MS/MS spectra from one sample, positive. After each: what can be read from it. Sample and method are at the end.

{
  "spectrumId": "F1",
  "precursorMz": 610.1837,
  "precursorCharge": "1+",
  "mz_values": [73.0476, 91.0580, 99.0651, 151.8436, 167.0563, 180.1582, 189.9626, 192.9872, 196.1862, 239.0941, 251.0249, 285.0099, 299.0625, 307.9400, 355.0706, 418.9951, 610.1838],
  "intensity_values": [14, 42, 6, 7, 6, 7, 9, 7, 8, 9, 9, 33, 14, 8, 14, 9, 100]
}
Reads as siloxane background ion. RT = 20.8 min

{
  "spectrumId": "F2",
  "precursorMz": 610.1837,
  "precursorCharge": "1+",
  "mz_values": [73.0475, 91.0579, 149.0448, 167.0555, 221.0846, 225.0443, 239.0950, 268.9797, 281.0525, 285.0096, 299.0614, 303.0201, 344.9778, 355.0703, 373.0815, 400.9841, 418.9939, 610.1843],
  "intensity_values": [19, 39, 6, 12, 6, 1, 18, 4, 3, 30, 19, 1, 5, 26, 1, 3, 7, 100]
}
Reads as siloxane background ion. RT = 21.3 min

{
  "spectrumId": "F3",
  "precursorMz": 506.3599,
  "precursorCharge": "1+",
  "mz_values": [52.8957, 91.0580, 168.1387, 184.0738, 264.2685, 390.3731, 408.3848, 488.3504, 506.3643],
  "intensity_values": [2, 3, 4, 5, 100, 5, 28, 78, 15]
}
Likely the lipid CerP 26:1;O2 (C26H52NO6P, [M+H]+). RT = 21.0 min

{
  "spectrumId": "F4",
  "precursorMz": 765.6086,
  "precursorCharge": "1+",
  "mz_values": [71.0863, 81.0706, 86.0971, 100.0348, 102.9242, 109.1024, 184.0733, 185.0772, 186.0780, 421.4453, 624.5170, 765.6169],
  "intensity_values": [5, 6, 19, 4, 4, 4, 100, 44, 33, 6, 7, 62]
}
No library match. No confident formula. Small ions: 86.0971 C5H12N+, 81.0706 C6H9+, 71.0863 C5H11+. RT = 21.1 min

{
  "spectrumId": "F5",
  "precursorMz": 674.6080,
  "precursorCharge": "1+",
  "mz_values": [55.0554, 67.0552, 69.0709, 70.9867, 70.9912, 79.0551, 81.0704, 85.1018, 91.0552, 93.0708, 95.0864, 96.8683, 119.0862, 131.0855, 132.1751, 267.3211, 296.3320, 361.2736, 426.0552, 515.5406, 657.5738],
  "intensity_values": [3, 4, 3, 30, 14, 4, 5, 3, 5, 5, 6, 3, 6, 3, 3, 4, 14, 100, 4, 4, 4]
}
Best ion formula, uncertain: C43H80NO4+. RT = 20.9 min

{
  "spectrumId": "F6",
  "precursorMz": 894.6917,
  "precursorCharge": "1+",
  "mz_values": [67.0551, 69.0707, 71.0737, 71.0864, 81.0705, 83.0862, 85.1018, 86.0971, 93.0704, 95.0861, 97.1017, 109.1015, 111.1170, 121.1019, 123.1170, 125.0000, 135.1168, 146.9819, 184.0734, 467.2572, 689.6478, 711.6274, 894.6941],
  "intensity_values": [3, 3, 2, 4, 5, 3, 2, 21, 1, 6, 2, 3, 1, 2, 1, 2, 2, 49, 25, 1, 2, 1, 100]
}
Likely formula C50H98NO8P ([M+Na]+, ion C50H98NNaO8P+). Likely class: Glycerophospholipids. RT = 21.1 min

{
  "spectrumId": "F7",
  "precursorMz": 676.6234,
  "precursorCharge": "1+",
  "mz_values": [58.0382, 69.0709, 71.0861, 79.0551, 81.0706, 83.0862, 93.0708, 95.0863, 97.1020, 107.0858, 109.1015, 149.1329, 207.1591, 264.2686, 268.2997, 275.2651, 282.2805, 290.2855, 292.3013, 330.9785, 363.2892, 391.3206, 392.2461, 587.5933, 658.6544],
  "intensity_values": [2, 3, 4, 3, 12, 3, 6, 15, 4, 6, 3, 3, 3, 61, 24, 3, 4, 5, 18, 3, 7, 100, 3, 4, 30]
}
Tentatively the lipid Cer 43:3;O3 (C43H81NO4, [M+H]+). RT = 21.2 min

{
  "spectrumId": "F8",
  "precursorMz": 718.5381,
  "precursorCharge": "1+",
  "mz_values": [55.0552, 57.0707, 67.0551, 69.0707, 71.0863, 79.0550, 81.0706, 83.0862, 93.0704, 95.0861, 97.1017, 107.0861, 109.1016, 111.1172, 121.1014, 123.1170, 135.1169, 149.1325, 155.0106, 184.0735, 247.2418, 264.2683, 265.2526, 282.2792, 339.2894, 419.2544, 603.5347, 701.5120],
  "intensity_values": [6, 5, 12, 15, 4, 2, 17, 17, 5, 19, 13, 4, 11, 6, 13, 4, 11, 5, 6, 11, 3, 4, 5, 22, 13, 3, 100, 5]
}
Composition C39H77NO8P+; not identified further. Likely class: Glycerophospholipids. RT = 21.2 min

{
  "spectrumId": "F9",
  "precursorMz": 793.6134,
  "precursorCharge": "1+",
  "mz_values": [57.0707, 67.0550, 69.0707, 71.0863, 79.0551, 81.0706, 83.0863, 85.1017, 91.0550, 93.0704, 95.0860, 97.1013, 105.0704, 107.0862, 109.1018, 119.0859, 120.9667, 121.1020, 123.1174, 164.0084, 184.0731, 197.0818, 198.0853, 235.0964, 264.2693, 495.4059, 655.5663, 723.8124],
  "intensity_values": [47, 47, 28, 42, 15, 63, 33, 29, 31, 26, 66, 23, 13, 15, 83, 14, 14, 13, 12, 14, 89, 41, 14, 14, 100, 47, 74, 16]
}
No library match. No confident formula. Small ions: 109.1018 C8H13+, 95.0860 C7H11+, 91.0550 C7H7+, 83.0863 C6H11+, 81.0706 C6H9+, 71.0863 C5H11+, 67.0550 C5H7+, 57.0707 C4H9+. Often a marker: 91.0550 (benzyl or tropylium); isomers are possible. RT = 21.1 min

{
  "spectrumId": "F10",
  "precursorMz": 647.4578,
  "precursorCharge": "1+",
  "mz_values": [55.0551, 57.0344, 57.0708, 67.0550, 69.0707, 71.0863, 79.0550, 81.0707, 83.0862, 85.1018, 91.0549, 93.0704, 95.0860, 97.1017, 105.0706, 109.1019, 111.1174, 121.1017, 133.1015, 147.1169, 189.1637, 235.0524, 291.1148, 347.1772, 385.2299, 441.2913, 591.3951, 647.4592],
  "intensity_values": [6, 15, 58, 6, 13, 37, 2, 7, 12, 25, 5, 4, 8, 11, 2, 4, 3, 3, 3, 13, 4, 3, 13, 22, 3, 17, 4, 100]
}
Best ion formula, uncertain: C42H64O3P+. A better scan would help confirm this. RT = 21.1 min.
Chance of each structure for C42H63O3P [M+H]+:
Irgafos 168, CC(C)(C)c1ccc(OP(Oc2ccc(C(C)(C)C)cc2C(C)(C)C)Oc2ccc(C(C)(C)C)cc2C(C)(C)C)c(C(C)(C)C)c1 0.30
tris(3,5-ditert-butylphenyl) phosphite, CC(C)(C)c1cc(OP(Oc2cc(C(C)(C)C)cc(C(C)(C)C)c2)Oc2cc(C(C)(C)C)cc(C(C)(C)C)c2)cc(C(C)(C)C)c1 0.05
none of these 0.65

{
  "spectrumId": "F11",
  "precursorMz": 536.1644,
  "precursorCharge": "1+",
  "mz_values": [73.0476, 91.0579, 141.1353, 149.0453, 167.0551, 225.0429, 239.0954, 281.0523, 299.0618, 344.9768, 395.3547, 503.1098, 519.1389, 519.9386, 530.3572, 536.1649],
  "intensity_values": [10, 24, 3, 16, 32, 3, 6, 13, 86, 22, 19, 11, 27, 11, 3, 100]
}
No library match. No confident formula. Precursor loses NH3 to 519.1389. Small ions: 149.0453 C5H9O5+. RT = 21.3 min

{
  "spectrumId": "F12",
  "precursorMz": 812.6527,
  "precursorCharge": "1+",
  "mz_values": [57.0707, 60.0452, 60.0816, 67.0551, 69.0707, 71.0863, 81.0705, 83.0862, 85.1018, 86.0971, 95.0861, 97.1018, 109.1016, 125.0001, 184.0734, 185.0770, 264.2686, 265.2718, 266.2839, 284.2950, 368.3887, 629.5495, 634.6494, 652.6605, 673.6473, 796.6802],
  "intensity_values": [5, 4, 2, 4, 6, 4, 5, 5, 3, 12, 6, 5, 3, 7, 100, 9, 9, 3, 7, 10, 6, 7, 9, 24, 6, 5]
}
Best ion formula, uncertain: C47H91NO7P+. Likely class: Glycerophospholipids. RT = 21.0 min

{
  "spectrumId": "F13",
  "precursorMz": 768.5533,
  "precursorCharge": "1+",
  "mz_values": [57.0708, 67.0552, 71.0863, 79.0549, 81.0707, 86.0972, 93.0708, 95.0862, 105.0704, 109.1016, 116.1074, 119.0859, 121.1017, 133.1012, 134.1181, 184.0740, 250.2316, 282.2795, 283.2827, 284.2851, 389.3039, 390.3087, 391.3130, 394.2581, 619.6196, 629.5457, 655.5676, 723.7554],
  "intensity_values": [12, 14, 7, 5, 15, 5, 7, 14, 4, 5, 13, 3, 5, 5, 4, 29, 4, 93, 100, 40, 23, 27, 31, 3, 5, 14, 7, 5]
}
Likely formula C43H78NO8P ([M+H]+, ion C43H79NO8P+). Likely class: Glycerophospholipids. RT = 20.9 min.
Chance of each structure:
CCCCCC=CCC=CCC=CCC=CCCCCCC(=O)OCC(O)COP(=O)(O)OCCNC(=O)CCCCCCCCCCCCCCC as [M+H]+ 0.38
CCC=CCC=CCC=CCCCCCCCC(=O)OC(COC(=O)CCCCCCCCCC=CCC=CCCCCC)COP(=O)(O)OCC as [M+NH4]+ 0.06
CCC=CCC=CCC=CCCCCCC(=O)NCCOP(=O)(O)OCC(O)COC(=O)CCCCCCCCCCCC=CCCCCCCCC as [M+H]+ 0.04
CCC=CCC=CCC=CCCCCCCCC(=O)OC(COC(=O)CCCCCCCCCC=CCC=CCCCCCC)COP(=O)(O)OC as [M+NH4]+ 0.04
none of these 0.48

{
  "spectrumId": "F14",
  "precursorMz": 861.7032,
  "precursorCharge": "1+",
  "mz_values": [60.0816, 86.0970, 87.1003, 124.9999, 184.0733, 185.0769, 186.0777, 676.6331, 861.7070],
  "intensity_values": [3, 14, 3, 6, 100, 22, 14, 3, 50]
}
Likely formula C48H94NO8P ([M+NH4]+, ion C48H98N2O8P+). RT = 20.9 min

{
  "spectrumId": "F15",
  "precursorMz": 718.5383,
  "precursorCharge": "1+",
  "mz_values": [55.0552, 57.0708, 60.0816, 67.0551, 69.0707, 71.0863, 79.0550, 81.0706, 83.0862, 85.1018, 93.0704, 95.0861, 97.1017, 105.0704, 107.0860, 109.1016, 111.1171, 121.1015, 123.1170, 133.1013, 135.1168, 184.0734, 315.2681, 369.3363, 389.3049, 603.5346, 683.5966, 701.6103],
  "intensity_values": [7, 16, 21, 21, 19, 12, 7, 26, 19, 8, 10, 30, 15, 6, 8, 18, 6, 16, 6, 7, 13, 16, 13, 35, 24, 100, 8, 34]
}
Composition C39H77NO8P+; not identified further. Likely class: Glycerophospholipids. RT = 20.8 min

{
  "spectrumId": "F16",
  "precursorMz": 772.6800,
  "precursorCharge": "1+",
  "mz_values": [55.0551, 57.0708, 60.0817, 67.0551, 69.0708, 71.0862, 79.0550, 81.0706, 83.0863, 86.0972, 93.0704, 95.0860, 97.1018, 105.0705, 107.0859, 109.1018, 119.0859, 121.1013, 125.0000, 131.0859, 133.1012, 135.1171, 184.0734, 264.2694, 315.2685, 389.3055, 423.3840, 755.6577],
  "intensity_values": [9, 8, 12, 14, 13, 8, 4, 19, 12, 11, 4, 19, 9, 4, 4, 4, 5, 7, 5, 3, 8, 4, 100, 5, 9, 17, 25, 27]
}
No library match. No confident formula. Precursor loses NH3 to 755.6577. Small ions: 95.0860 C7H11+, 86.0972 C5H12N+, 83.0863 C6H11+, 81.0706 C6H9+, 69.0708 C5H9+, 67.0551 C5H7+, 60.0817 C3H10N+, 55.0551 C4H7+. RT = 21.3 min

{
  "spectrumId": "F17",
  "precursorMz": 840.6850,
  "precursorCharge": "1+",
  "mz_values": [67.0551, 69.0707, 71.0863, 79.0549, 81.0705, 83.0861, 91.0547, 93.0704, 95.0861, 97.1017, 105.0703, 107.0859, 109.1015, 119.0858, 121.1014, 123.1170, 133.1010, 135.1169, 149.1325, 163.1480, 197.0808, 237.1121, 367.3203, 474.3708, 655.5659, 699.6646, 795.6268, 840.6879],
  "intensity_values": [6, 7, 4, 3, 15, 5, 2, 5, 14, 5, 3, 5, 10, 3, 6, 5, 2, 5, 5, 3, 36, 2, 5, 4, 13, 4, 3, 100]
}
Best ion formula, uncertain: C49H95NO7P+. This spectrum alone may not be enough to confirm it. RT = 21.4 min

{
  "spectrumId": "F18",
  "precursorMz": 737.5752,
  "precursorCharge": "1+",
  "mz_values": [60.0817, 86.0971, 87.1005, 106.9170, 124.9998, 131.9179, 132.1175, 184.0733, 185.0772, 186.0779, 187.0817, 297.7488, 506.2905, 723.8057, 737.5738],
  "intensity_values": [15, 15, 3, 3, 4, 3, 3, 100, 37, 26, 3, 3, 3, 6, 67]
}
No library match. No confident formula. Small ions: 86.0971 C5H12N+, 60.0817 C3H10N+. RT = 21.1 min

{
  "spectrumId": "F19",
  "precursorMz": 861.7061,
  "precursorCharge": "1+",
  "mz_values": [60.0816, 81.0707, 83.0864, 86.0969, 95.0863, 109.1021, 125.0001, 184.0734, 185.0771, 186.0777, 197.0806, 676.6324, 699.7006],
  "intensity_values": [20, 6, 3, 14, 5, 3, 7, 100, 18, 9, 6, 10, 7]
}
Likely formula C48H94NO8P ([M+NH4]+, ion C48H98N2O8P+). RT = 21.0 min

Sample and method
Source: Mus musculus
MS platform: Q Exactive
Method: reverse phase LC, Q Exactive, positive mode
Extract: chloroform lipid extract, 3x diluted
Genotype: wild type
Material: whole brain
Title: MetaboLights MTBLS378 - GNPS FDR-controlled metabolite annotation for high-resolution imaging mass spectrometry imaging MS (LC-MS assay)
